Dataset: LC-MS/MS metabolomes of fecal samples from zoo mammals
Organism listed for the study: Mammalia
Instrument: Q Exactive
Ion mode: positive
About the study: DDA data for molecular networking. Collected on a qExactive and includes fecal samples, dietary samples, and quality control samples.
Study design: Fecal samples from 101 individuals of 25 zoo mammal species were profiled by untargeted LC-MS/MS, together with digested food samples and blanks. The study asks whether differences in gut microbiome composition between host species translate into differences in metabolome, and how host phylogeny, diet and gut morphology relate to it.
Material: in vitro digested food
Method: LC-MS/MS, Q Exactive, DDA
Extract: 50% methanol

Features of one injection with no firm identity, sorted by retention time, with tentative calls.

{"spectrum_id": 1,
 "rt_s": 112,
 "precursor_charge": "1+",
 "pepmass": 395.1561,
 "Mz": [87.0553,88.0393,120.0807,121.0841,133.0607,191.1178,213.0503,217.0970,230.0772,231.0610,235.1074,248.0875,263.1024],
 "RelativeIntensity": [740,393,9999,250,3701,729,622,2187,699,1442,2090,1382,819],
 "assignment": ["C3H7N2O+","","C8H10N+","","C4H9N2O3+","C11H15N2O+","C8H9N2O5+","C12H13N2O2+","C8H12N3O5+","C8H11N2O6+","C12H15N2O3+","C8H14N3O6+","C13H15N2O4+"]}
Assignment: [M+H]+ of C17H22N4O7; probably Phe-Asp-Asn, NC(=O)CC(NC(=O)C(CC(=O)O)NC(=O)C(N)Cc1ccccc1)C(=O)O or a near isomer. Likely class: Polypeptides.
Structure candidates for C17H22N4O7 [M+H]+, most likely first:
- Phe-Asp-Asn, NC(=O)CC(NC(=O)C(CC(=O)O)NC(=O)C(N)Cc1ccccc1)C(=O)O: 70%
- other: 30%

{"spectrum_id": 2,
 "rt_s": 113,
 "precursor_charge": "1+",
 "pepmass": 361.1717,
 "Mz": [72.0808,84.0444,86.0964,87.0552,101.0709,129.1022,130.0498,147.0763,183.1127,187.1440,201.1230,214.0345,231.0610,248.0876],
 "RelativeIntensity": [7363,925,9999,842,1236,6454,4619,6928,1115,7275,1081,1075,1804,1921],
 "assignment": ["C4H10N+","C4H6NO+","C5H12N+","C3H7N2O+","C4H9N2O+","C6H13N2O+","C5H8NO3+","C5H11N2O3+","C9H15N2O2+","C9H19N2O2+","C9H17N2O3+","C8H8NO6+","C8H11N2O6+","C8H14N3O6+"]}
Assignment: C14H25N4O7+; most likely C14H24N4O7 as [M+H]+. No structure assigned. Likely class: Polypeptides.
Structure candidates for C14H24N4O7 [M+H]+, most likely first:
- Leu-Asn-Asp, CC(C)CC(N)C(=O)NC(CC(N)=O)C(=O)NC(CC(=O)O)C(=O)O: 11%
- Ile-Asn-Asp, CCC(C)C(N)C(=O)NC(CC(N)=O)C(=O)NC(CC(=O)O)C(=O)O: 6%
- other: 83%

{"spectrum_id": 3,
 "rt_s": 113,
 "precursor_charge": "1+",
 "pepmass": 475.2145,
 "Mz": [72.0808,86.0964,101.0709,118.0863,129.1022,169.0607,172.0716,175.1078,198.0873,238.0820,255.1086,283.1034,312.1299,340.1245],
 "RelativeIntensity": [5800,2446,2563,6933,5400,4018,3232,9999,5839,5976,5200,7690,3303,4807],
 "assignment": ["C4H10N+","C5H12N+","C4H9N2O+","C5H12NO2+","C6H13N2O+","C7H9N2O3+","C6H10N3O3+","C7H15N2O3+","C8H12N3O3+","C10H12N3O4+","C10H15N4O4+","C11H15N4O5+","C12H18N5O5+","C13H18N5O6+"]}
Assignment: Best ion formula, uncertain: C18H31N6O9+.

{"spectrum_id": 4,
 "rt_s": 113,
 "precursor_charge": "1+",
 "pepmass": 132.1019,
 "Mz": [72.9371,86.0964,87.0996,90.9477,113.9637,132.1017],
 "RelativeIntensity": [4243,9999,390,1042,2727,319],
 "assignment": ["","C5H12N+","","","","precursor"]}
Assignment: [M+H]+ of C6H13NO2; a weak lead is Isoleucine, CCC(C)C(N)C(=O)O or something close to it. Likely class: Carboxylic acids and derivatives.
Structure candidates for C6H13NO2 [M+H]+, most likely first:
- Isoleucine, CCC(C)C(N)C(=O)O: 61%
- Leucine, CC(C)CC(N)C(=O)O: 6%
- other: 33%

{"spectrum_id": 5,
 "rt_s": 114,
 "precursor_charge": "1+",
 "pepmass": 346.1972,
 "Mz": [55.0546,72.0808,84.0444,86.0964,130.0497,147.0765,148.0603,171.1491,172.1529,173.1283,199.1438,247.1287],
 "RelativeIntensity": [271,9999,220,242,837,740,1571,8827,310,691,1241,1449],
 "assignment": ["","C4H10N+","","","C5H8NO3+","C5H11N2O3+","C5H10NO4+","C9H19N2O+","","C8H17N2O2+","C10H19N2O2+","C10H19N2O5+"]}
Assignment: [M+H]+ of C15H27N3O6; a weak lead is Val-Val-Glu, CC(C)C(N)C(=O)NC(C(=O)NC(CCC(=O)O)C(=O)O)C(C)C or something close to it. Likely class: Polypeptides.
Structure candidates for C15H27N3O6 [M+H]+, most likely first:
- Val-Val-Glu, CC(C)C(N)C(=O)NC(C(=O)NC(CCC(=O)O)C(=O)O)C(C)C: 65%
- other: 35%

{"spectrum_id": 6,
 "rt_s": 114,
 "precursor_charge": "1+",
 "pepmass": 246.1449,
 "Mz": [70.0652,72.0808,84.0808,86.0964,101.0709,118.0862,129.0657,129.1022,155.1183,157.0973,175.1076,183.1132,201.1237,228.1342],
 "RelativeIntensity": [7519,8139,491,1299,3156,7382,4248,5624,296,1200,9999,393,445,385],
 "assignment": ["C4H8N+","C4H10N+","C5H10N+","C5H12N+","C4H9N2O+","C5H12NO2+","C5H9N2O2+","C6H13N2O+","","C7H13N2O2+","C7H15N2O3+","","C9H17N2O3+",""]}
Assignment: [M+H]+ of C10H19N3O4; a weak lead is Ala-Gly-Val, CC(N)C(=O)NCC(=O)NC(C(=O)O)C(C)C or something close to it.
Structure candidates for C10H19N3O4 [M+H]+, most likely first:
- Ala-Gly-Val, CC(N)C(=O)NCC(=O)NC(C(=O)O)C(C)C: 53%
- other: 47%

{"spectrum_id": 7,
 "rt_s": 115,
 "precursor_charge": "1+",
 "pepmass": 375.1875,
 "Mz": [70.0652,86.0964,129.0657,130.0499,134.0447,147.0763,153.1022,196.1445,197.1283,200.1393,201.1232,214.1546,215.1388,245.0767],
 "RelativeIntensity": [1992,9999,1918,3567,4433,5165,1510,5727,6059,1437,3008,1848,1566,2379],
 "assignment": ["C4H8N+","C5H12N+","C5H9N2O2+","C5H8NO3+","C4H8NO4+","C5H11N2O3+","C8H13N2O+","C10H18N3O+","C10H17N2O2+","C9H18N3O2+","C9H17N2O3+","C10H20N3O2+","C10H19N2O3+","C9H13N2O6+"]}
Assignment: [M+H]+ of C15H26N4O7; a weak lead is Leu-Asp-Gln, CC(C)CC(N)C(=O)NC(CC(=O)O)C(=O)NC(CCC(N)=O)C(=O)O or something close to it. Likely class: Polypeptides.
Structure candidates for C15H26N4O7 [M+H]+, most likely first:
- Leu-Asp-Gln, CC(C)CC(N)C(=O)NC(CC(=O)O)C(=O)NC(CCC(N)=O)C(=O)O: 16%
- other: 84%

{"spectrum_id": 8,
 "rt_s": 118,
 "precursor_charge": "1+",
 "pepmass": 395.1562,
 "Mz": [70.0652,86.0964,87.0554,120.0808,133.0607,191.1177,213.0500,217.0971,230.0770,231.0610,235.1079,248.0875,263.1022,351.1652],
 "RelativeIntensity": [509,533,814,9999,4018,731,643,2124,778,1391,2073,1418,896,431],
 "assignment": ["C4H8N+","C5H12N+","C3H7N2O+","C8H10N+","C4H9N2O3+","C11H15N2O+","C8H9N2O5+","C12H13N2O2+","C8H12N3O5+","C8H11N2O6+","C12H15N2O3+","C8H14N3O6+","C13H15N2O4+","C16H23N4O5+"]}
Assignment: [M+H]+ of C17H22N4O7; a weak lead is Phe-Asp-Asn, NC(=O)CC(NC(=O)C(CC(=O)O)NC(=O)C(N)Cc1ccccc1)C(=O)O or something close to it. Likely class: Polypeptides.
Structure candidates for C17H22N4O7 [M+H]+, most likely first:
- Phe-Asp-Asn, NC(=O)CC(NC(=O)C(CC(=O)O)NC(=O)C(N)Cc1ccccc1)C(=O)O: 69%
- other: 31%

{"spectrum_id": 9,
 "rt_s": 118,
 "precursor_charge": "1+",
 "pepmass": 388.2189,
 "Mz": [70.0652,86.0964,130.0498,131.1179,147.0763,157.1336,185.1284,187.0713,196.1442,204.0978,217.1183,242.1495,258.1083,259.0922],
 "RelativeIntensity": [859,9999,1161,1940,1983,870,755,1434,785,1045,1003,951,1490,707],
 "assignment": ["C4H8N+","C5H12N+","C5H8NO3+","C6H15N2O+","C5H11N2O3+","C8H17N2O+","C9H17N2O2+","C7H11N2O4+","C10H18N3O+","C7H14N3O4+","C9H17N2O4+","C11H20N3O3+","C10H16N3O5+","C10H15N2O6+"]}
Assignment: [M+H]+ of C16H29N5O6; a weak lead is Leu-Gln-Gln, CC(C)CC(N)C(=O)NC(CCC(N)=O)C(=O)NC(CCC(N)=O)C(=O)O or something close to it. Likely class: Polypeptides.
Structure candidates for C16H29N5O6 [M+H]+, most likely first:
- Leu-Gln-Gln, CC(C)CC(N)C(=O)NC(CCC(N)=O)C(=O)NC(CCC(N)=O)C(=O)O: 12%
- other: 88%

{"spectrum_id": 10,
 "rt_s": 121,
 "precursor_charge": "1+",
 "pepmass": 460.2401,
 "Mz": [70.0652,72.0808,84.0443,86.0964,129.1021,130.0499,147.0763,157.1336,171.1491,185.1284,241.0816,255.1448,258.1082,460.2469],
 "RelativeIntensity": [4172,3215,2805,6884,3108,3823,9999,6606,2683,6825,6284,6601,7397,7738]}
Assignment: Candidate ion formulas, none certain: C19H34N5O8+ (100% of fragment height). The first would be C19H33N5O8 as [M+H]+. Under C19H34N5O8+: main product ions: 258.1082 C10H16N3O5+, 255.1448 C11H19N4O3+, 241.0816 C10H13N2O5+, 185.1284 C9H17N2O2+, 171.1491 C9H19N2O+, 157.1336 C8H17N2O+, 147.0763 C5H11N2O3+, 130.0499 C5H8NO3+, 129.1021 C6H13N2O+, 86.0964 C5H12N+, 84.0443 C4H6NO+, 72.0808 C4H10N+, 70.0652 C4H8N+. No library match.

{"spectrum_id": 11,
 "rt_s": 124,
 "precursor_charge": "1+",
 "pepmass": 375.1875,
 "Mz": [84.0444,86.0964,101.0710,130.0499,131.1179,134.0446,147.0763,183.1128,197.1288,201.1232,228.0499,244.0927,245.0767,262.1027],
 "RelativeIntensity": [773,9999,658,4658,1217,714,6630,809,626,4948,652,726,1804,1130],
 "assignment": ["C4H6NO+","C5H12N+","C4H9N2O+","C5H8NO3+","C6H15N2O+","C4H8NO4+","C5H11N2O3+","C9H15N2O2+","C10H17N2O2+","C9H17N2O3+","C9H10NO6+","C9H14N3O5+","C9H13N2O6+","C9H16N3O6+"]}
Assignment: [M+H]+ of C15H26N4O7; a weak lead is Leu-Asp-Gln, CC(C)CC(N)C(=O)NC(CC(=O)O)C(=O)NC(CCC(N)=O)C(=O)O or something close to it. Likely class: Polypeptides.
Structure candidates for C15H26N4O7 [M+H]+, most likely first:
- Leu-Asp-Gln, CC(C)CC(N)C(=O)NC(CC(=O)O)C(=O)NC(CCC(N)=O)C(=O)O: 16%
- other: 84%

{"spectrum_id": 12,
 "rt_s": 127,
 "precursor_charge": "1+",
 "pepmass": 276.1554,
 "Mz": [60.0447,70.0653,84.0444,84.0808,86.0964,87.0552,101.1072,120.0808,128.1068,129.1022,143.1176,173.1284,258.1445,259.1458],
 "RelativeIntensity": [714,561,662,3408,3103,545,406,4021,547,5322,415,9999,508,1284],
 "assignment": ["C2H6NO+","C4H8N+","C4H6NO+","C5H10N+","C5H12N+","C3H7N2O+","C5H13N2+","C8H10N+","C7H14NO+","C6H13N2O+","C7H15N2O+","C8H17N2O2+","C11H20N3O4+",""]}
Assignment: C11H22N3O5+; most likely C11H21N3O5 as [M+H]+. No structure assigned. This scan alone may not settle the call.
Structure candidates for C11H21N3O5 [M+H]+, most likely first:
- Ser-Ala-Val, CC(NC(=O)C(N)CO)C(=O)NC(C(=O)O)C(C)C: 37%
- Ala-Ser-Val, CC(N)C(=O)NC(CO)C(=O)NC(C(=O)O)C(C)C: 3%
- other: 60%

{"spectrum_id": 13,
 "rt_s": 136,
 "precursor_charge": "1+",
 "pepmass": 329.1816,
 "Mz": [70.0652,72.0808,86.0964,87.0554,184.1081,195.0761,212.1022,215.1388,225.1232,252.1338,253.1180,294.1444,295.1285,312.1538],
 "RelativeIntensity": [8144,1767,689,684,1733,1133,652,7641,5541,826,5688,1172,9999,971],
 "assignment": ["C4H8N+","C4H10N+","C5H12N+","C3H7N2O+","C8H14N3O2+","C9H11N2O3+","C9H14N3O3+","C10H19N2O3+","C11H17N2O3+","C12H18N3O3+","C12H17N2O4+","C14H20N3O4+","",""]}
Assignment: Composition C14H25N4O5+; not identified further.

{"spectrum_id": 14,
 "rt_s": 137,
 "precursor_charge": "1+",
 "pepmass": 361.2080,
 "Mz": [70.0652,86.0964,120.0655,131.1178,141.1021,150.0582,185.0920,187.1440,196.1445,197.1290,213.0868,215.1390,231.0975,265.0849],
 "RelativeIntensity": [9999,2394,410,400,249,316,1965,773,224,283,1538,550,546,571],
 "assignment": ["C4H8N+","C5H12N+","C4H10NO3+","","","","C8H13N2O3+","C9H19N2O2+","","","C9H13N2O4+","C10H19N2O3+","C9H15N2O5+",""]}
Assignment: Best ion formula, uncertain: C15H29N4O6+.
Structure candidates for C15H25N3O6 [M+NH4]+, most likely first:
- Pro-Asp-Ile, CCC(C)C(NC(=O)C(CC(=O)O)NC(=O)C1CCCN1)C(=O)O: 23%
- Asp-Pro-Ile, CCC(C)C(NC(=O)C1CCCN1C(=O)C(N)CC(=O)O)C(=O)O: 3%
- other: 74%

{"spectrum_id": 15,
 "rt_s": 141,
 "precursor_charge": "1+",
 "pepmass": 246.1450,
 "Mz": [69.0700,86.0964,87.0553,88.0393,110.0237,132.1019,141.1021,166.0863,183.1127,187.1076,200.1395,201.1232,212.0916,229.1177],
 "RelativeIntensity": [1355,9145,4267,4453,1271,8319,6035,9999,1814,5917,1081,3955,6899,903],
 "assignment": ["C5H9+","C5H12N+","C3H7N2O+","C3H6NO2+","C5H4NO2+","C6H14NO2+","C7H13N2O+","C9H12NO2+","C9H15N2O2+","C8H15N2O3+","C9H18N3O2+","C9H17N2O3+","","C10H17N2O4+"]}
Assignment: C10H20N3O4+; most likely C10H19N3O4 as [M+H]+. No structure assigned. Likely class: Carboxylic acids and derivatives.
Structure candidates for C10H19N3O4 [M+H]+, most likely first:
- Asn-Leu, CC(C)CC(NC(=O)C(N)CC(N)=O)C(=O)O: 12%
- Asparaginyl-Isoleucine, CCC(C)C(NC(=O)C(N)CC(N)=O)C(=O)O: 4%
- other: 84%

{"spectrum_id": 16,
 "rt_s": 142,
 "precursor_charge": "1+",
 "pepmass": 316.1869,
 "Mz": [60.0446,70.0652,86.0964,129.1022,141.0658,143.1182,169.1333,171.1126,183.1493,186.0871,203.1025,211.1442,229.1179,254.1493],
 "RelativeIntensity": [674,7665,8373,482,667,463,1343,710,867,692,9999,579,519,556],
 "assignment": ["C2H6NO+","C4H8N+","C5H12N+","C6H13N2O+","C6H9N2O2+","C7H15N2O+","C9H17N2O+","C8H15N2O2+","C10H19N2O+","C7H12N3O3+","C8H15N2O4+","C11H19N2O2+","C10H17N2O4+","C12H20N3O3+"]}
Assignment: [M+H]+ of C14H25N3O5; a weak lead is Ile-Pro-Ser, CCC(C)C(N)C(=O)N1CCCC1C(=O)NC(CO)C(=O)O or something close to it. Likely class: Polypeptides.

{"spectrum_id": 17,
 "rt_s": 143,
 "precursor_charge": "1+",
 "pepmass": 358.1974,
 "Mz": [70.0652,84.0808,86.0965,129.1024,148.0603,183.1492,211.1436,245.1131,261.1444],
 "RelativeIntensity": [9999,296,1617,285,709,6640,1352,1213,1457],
 "assignment": ["C4H8N+","","C5H12N+","","C5H10NO4+","C10H19N2O+","C11H19N2O2+","C10H17N2O5+","C11H21N2O5+"]}
Assignment: [M+H]+ of C16H27N3O6; a weak lead is Ile-Pro-Glu, CCC(C)C(N)C(=O)N1CCCC1C(=O)NC(CCC(=O)O)C(=O)O or something close to it.
Structure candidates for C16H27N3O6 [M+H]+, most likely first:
- Ile-Pro-Glu, CCC(C)C(N)C(=O)N1CCCC1C(=O)NC(CCC(=O)O)C(=O)O: 13%
- Leu-Pro-Glu, CC(C)CC(N)C(=O)N1CCCC1C(=O)NC(CCC(=O)O)C(=O)O: 10%
- other: 77%

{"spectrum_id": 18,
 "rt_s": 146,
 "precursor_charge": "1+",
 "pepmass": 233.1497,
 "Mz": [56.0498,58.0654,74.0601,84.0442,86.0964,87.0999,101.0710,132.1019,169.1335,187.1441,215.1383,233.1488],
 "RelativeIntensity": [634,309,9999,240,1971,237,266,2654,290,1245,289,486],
 "assignment": ["C3H6N+","","C3H8NO+","","C5H12N+","","","C6H14NO2+","","C9H19N2O2+","","precursor"]}
Assignment: C10H21N2O4+; most likely C10H20N2O4 as [M+H]+. No structure assigned. Likely class: Carboxylic acids and derivatives.
Structure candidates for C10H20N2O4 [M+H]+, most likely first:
- Threonylleucine, CC(C)CC(NC(=O)C(N)C(C)O)C(=O)O: 30%
- Thr-Ile, CCC(C)C(NC(=O)C(N)C(C)O)C(=O)O: 10%
- other: 60%

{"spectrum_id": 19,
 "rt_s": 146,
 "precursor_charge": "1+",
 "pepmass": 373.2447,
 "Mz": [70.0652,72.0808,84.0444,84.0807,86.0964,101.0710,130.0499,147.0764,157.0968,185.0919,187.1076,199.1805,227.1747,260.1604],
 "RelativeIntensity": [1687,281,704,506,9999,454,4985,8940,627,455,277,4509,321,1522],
 "assignment": ["C4H8N+","","C4H6NO+","C5H10N+","C5H12N+","C4H9N2O+","C5H8NO3+","C5H11N2O3+","C7H13N2O2+","C8H13N2O3+","","C11H23N2O+","","C11H22N3O4+"]}
Assignment: [M+H]+ of C17H32N4O5; a weak lead is Ile-Ile-Gln, CCC(C)C(N)C(=O)NC(C(=O)NC(CCC(N)=O)C(=O)O)C(C)CC or something close to it.
Structure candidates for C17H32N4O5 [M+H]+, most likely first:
- Ile-Ile-Gln, CCC(C)C(N)C(=O)NC(C(=O)NC(CCC(N)=O)C(=O)O)C(C)CC: 12%
- Ile-Leu-Gln, CCC(C)C(N)C(=O)NC(CC(C)C)C(=O)NC(CCC(N)=O)C(=O)O: 4%
- Leu-Leu-Gln, CC(C)CC(N)C(=O)NC(CC(C)C)C(=O)NC(CCC(N)=O)C(=O)O: 3%
- other: 81%

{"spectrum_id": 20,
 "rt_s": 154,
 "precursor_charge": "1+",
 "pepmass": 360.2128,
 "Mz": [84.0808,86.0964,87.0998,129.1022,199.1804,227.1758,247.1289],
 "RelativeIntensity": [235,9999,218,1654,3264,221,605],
 "assignment": ["","C5H12N+","","C6H13N2O+","C11H23N2O+","","C10H19N2O5+"]}
Assignment: C16H30N3O6+; most likely C16H29N3O6 as [M+H]+. No structure assigned.
Structure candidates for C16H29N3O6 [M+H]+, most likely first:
- Ile-Ile-Asp, CCC(C)C(N)C(=O)NC(C(=O)NC(CC(=O)O)C(=O)O)C(C)CC: 11%
- Ile-Leu-Asp, CCC(C)C(N)C(=O)NC(CC(C)C)C(=O)NC(CC(=O)O)C(=O)O: 9%
- Leu-Ile-Asp, CCC(C)C(NC(=O)C(N)CC(C)C)C(=O)NC(CC(=O)O)C(=O)O: 8%
- Leu-Leu-Asp, CC(C)CC(N)C(=O)NC(CC(C)C)C(=O)NC(CC(=O)O)C(=O)O: 6%
- other: 66%

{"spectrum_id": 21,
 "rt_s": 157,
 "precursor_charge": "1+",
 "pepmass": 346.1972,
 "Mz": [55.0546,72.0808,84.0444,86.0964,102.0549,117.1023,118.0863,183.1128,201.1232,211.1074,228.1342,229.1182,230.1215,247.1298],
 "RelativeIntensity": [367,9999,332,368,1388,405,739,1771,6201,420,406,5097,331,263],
 "assignment": ["","C4H10N+","","","C4H8NO2+","C5H13N2O+","C5H12NO2+","C9H15N2O2+","C9H17N2O3+","C10H15N2O3+","C10H18N3O3+","C10H17N2O4+","",""]}
Assignment: C15H28N3O6+; most likely C15H27N3O6 as [M+H]+. No structure assigned.
Structure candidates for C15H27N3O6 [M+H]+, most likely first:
- Val-Glu-Val, CC(C)C(N)C(=O)NC(CCC(=O)O)C(=O)NC(C(=O)O)C(C)C: 28%
- Glu-Val-Val, CC(C)C(NC(=O)C(NC(=O)C(N)CCC(=O)O)C(C)C)C(=O)O: 10%
- other: 62%

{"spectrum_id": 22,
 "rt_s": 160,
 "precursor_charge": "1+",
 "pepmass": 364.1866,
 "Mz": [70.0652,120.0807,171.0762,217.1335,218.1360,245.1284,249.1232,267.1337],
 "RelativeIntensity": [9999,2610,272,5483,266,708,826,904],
 "assignment": ["C4H8N+","C8H10N+","","C13H17N2O+","","C14H17N2O2+","C13H17N2O3+","C13H19N2O4+"]}
Assignment: [M+H]+ of C18H25N3O5; a weak lead is Pro-Phe-Thr, CC(O)C(NC(=O)C(Cc1ccccc1)NC(=O)C1CCCN1)C(=O)O or something close to it.
Structure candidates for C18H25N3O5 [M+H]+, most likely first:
- Pro-Phe-Thr, CC(O)C(NC(=O)C(Cc1ccccc1)NC(=O)C1CCCN1)C(=O)O: 38%
- other: 62%

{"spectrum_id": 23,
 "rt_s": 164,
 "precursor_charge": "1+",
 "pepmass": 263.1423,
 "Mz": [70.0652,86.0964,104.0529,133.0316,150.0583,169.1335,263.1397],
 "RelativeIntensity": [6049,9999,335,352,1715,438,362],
 "assignment": ["C4H8N+","C5H12N+","","","C5H12NO2S+","C9H17N2O+","precursor"]}
Assignment: C11H23N2O3S+; most likely C11H22N2O3S as [M+H]+. No structure assigned. Likely class: Carboxylic acids and derivatives.
Structure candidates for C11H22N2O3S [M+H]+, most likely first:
- Leu-met, CSCCC(NC(=O)C(N)CC(C)C)C(=O)O: 17%
- H-Ile-Met-OH, CCC(C)C(N)C(=O)NC(CCSC)C(=O)O: 7%
- other: 76%

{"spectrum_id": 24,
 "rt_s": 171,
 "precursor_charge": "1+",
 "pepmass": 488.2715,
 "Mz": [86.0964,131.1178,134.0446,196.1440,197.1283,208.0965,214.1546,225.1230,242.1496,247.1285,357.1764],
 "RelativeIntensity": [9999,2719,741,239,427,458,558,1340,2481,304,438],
 "assignment": ["C5H12N+","C6H15N2O+","C4H8NO4+","","C10H17N2O2+","C11H14NO3+","C10H20N3O2+","C11H17N2O3+","C11H20N3O3+","","C15H25N4O6+"]}
Assignment: Best ion formula, uncertain: C21H38N5O8+.

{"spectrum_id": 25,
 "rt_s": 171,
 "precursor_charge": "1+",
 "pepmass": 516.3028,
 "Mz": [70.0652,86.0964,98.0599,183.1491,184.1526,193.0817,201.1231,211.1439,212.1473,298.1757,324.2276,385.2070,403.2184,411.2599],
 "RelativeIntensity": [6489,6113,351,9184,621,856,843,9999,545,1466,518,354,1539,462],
 "assignment": ["C4H8N+","C5H12N+","","C10H19N2O+","","C6H13N2O5+","C9H17N2O3+","C11H19N2O2+","","C14H24N3O4+","C17H30N3O3+","","C17H31N4O7+","C20H35N4O5+"]}
Assignment: C23H42N5O8+; most likely C23H41N5O8 as [M+H]+. No structure assigned.

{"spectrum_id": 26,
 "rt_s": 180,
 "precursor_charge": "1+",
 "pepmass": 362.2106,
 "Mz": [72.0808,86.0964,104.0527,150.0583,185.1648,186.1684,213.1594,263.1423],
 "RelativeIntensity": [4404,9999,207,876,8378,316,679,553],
 "assignment": ["C4H10N+","C5H12N+","","C5H12NO2S+","C10H21N2O+","","C11H21N2O2+","C11H23N2O3S+"]}
Assignment: C16H32N3O4S+; most likely C16H31N3O4S as [M+H]+. No structure assigned. Likely class: Polypeptides.
Structure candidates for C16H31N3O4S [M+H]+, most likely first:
- Ile-Val-Met, CCC(C)C(N)C(=O)NC(C(=O)NC(CCSC)C(=O)O)C(C)C: 19%
- Leu-Val-Met, CSCCC(NC(=O)C(NC(=O)C(N)CC(C)C)C(C)C)C(=O)O: 5%
- Val-Ile-Met, CCC(C)C(NC(=O)C(N)C(C)C)C(=O)NC(CCSC)C(=O)O: 4%
- other: 72%

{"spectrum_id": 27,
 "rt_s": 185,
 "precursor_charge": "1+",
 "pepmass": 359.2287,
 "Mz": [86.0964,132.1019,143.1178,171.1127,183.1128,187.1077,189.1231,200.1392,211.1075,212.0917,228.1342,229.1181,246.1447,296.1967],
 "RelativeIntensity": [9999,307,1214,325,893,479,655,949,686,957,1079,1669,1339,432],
 "assignment": ["C5H12N+","","C7H15N2O+","","C9H15N2O2+","C8H15N2O3+","C8H17N2O3+","C9H18N3O2+","C10H15N2O3+","C10H14NO4+","C10H18N3O3+","C10H17N2O4+","C10H20N3O4+","C15H26N3O3+"]}
Assignment: [M+H]+ of C16H30N4O5; a weak lead is Leu-Asn-Ile, CCC(C)C(NC(=O)C(CC(N)=O)NC(=O)C(N)CC(C)C)C(=O)O or something close to it.
Structure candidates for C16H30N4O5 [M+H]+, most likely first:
- Leu-Asn-Ile, CCC(C)C(NC(=O)C(CC(N)=O)NC(=O)C(N)CC(C)C)C(=O)O: 17%
- Ile-Asn-Ile, CCC(C)C(N)C(=O)NC(CC(N)=O)C(=O)NC(C(=O)O)C(C)CC: 12%
- Ile-Asn-Leu, CCC(C)C(N)C(=O)NC(CC(N)=O)C(=O)NC(CC(C)C)C(=O)O: 7%
- Leu-Asn-Leu, CC(C)CC(N)C(=O)NC(CC(N)=O)C(=O)NC(CC(C)C)C(=O)O: 6%
- other: 58%

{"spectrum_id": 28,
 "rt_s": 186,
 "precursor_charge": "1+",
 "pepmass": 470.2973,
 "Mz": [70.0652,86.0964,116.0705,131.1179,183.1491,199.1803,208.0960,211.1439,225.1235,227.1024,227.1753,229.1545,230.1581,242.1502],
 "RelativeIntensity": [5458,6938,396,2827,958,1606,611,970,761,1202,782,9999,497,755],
 "assignment": ["C4H8N+","C5H12N+","","C6H15N2O+","C10H19N2O+","C11H23N2O+","C11H14NO3+","C11H19N2O2+","C11H17N2O3+","C10H15N2O4+","C12H23N2O2+","C11H21N2O3+","","C11H20N3O3+"]}
Assignment: [M+H]+ of C22H39N5O6; a weak lead is CCC(C)C(NC(=O)C1CCCN1C(=O)C(CCC(N)=O)NC(=O)C(N)CC(C)C)C(=O)O or something close to it.

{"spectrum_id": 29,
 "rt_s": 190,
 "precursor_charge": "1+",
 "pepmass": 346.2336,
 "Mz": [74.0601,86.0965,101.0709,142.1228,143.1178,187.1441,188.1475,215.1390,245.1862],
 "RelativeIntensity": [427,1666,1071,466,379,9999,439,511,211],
 "assignment": ["C3H8NO+","C5H12N+","C4H9N2O+","C8H16NO+","","C9H19N2O2+","","C10H19N2O3+",""]}
Assignment: [M+H]+ of C16H31N3O5; a weak lead is Thr-Leu-Ile, CCC(C)C(NC(=O)C(CC(C)C)NC(=O)C(N)C(C)O)C(=O)O or something close to it. Likely class: Polypeptides.
Structure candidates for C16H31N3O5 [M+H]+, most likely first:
- Thr-Ile-Ile, CCC(C)C(NC(=O)C(NC(=O)C(N)C(C)O)C(C)CC)C(=O)O: 13%
- Thr-Ile-Leu, CCC(C)C(NC(=O)C(N)C(C)O)C(=O)NC(CC(C)C)C(=O)O: 7%
- Thr-Leu-Ile, CCC(C)C(NC(=O)C(CC(C)C)NC(=O)C(N)C(C)O)C(=O)O: 5%
- other: 75%
